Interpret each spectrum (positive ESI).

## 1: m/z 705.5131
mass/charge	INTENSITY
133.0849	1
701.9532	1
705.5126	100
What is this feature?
[M+Na]+ of C36H74O11; a weak lead is CCCCCCCCCCCCCCCCOCCOCCOCCOCCOCCOCCOCCOCCOCCOCCO or something close to it. Another ion of the same compound would help confirm this. RT 459 s.

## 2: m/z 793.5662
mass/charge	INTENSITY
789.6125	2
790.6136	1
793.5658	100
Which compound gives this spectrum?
Ion formula probably C40H82NaO13+. Another ion of the same compound would help confirm this. RT 456 s.

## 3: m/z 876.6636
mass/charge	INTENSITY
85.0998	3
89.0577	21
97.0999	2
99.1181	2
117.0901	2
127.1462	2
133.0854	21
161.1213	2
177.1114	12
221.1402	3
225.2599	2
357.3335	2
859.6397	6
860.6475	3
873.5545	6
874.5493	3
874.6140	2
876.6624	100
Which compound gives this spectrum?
Ion formula probably C44H94NO15+. A better scan would help confirm this. RT 454 s.

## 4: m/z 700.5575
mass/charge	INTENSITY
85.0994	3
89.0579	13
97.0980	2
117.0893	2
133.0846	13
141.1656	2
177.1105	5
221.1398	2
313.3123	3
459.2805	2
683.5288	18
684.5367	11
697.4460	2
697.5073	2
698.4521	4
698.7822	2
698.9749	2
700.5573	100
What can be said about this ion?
Neutral losses: NH3 to 683.5288. Ion formula probably C36H78NO11+. A better scan would help confirm this. RT 460 s.

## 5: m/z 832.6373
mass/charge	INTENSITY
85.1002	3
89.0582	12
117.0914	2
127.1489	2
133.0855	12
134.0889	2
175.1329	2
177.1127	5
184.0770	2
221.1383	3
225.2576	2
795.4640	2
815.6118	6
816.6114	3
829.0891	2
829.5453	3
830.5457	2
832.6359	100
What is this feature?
Neutral losses: NH3 to 815.6118. Ion formula probably C42H90NO14+. A better scan would help confirm this. RT 456 s.

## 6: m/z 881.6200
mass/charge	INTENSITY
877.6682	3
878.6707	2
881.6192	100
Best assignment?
Ion formula probably C44H90NaO15+. Another ion of the same compound would help confirm this. RT 455 s.

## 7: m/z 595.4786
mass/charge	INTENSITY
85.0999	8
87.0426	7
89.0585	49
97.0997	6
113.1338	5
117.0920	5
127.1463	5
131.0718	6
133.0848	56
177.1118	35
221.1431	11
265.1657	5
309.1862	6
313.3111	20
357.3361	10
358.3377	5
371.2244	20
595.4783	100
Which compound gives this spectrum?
Ion formula probably C32H67O9+. A better scan would help confirm this. RT 463 s.

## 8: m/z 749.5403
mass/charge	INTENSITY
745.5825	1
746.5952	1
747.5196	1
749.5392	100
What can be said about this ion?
Ion formula probably C38H78NaO12+. Another ion of the same compound would help confirm this. RT 460 s.

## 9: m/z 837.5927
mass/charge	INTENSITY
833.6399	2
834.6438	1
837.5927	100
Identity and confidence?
Composition C42H86NaO14+; not identified further. Another ion of the same compound would help confirm this. RT 456 s.

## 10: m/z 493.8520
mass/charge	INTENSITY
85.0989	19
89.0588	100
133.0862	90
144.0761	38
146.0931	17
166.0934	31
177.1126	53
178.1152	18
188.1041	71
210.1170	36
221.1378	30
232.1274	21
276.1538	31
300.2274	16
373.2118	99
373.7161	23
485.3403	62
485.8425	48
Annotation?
Low-mass fragments fit 144.0761 C5H10N3O2+, 133.0862 C6H13O3+. Commonly read as 133.0862 (polyethylene glycol unit), though other structures fit. No confident formula. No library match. RT 452 s.

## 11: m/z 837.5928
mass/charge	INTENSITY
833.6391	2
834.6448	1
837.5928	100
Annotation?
Ion formula probably C42H86NaO14+. Another ion of the same compound would help confirm this. RT 455 s.

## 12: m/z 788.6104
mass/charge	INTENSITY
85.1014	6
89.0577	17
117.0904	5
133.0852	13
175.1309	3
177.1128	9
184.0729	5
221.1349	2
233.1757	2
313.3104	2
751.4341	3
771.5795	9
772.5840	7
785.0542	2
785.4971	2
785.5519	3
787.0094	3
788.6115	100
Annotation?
Low-mass fragments fit 85.1014 C6H13+. No confident formula. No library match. RT 457 s.

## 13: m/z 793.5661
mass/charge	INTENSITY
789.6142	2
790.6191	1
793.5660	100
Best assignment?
Ion formula probably C40H82NaO13+. Another ion of the same compound would help confirm this. RT 458 s.

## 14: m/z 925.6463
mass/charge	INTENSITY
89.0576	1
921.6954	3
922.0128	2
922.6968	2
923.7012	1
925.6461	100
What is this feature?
Ion formula probably C46H94NaO16+. Another ion of the same compound would help confirm this. RT 454 s.

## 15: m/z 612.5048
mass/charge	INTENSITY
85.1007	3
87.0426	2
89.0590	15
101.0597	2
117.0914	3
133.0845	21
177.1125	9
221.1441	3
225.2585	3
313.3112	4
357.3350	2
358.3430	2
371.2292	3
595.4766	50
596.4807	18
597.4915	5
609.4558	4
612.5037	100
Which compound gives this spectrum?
Neutral losses: NH3 to 595.4766. [M+NH4]+ of C32H66O9; a weak lead is CCCCCCCCCCCCCCCCOCCOCCOCCOCCOCCOCCOCCOCCO or something close to it. A better scan would help confirm this. RT 463 s.
Possible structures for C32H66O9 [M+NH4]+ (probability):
- 62% CCCCCCCCCCCCCCCCOCCOCCOCCOCCOCCOCCOCCOCCO
- 38% none of these

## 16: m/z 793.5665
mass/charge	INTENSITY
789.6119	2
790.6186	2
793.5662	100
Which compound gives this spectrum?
Ion formula probably C40H82NaO13+. Another ion of the same compound would help confirm this. RT 457 s.

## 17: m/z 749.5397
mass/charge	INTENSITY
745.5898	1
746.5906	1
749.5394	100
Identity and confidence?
Ion formula probably C38H78NaO12+. Another ion of the same compound would help confirm this. RT 459 s.

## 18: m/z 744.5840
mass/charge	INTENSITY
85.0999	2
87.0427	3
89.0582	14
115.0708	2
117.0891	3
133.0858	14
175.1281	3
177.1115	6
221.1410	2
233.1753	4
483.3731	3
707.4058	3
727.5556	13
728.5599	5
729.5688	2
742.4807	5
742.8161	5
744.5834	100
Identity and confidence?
Neutral losses: NH3 to 727.5556. Ion formula probably C38H82NO12+. A better scan would help confirm this. RT 459 s.

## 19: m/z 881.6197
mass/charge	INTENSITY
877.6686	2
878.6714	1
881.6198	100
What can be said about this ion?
Ion formula probably C44H90NaO15+. Another ion of the same compound would help confirm this. RT 454 s.

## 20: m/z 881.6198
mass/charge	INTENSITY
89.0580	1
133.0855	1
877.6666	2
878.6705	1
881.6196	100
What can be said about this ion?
Ion formula probably C44H90NaO15+. Another ion of the same compound would help confirm this. RT 454 s.

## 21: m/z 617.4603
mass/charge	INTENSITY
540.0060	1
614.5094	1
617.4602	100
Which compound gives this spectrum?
Ion formula probably C32H66NaO9+. Another ion of the same compound would help confirm this. RT 462 s.

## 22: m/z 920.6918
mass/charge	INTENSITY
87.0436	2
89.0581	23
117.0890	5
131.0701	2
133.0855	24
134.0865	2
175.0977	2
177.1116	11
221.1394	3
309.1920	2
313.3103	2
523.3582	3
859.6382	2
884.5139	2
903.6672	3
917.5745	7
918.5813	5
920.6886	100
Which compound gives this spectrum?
Ion formula probably C46H98NO16+. A better scan would help confirm this. RT 454 s.

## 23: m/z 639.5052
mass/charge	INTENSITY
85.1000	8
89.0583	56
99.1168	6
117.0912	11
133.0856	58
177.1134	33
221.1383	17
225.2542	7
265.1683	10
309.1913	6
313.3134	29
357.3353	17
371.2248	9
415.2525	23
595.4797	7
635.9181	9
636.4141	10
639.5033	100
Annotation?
Ion formula probably C34H71O10+. A better scan would help confirm this. RT 461 s.

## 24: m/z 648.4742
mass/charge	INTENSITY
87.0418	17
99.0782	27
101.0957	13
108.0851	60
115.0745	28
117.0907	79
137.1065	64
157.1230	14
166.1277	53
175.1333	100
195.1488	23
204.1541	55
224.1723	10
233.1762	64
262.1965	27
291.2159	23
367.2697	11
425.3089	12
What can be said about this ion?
Low-mass fragments fit 137.1065 C8H13N2+, 117.0907 C6H13O2+. No confident formula. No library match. RT 461 s.

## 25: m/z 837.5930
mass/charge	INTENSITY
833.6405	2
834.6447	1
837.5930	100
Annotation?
Ion formula probably C42H86NaO14+. Another ion of the same compound would help confirm this. RT 457 s.
